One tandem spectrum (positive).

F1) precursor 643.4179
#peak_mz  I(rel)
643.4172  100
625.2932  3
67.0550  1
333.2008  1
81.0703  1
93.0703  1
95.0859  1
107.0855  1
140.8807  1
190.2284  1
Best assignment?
Ion formula probably C36H60NaO8+. Energy setting: 27.5.

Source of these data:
Species named by the depositors: Cycas revoluta
Acquired on: Q Exactive
Title: Reference metabolome of Cycas revoluta, several tissues, redundant spectra removed
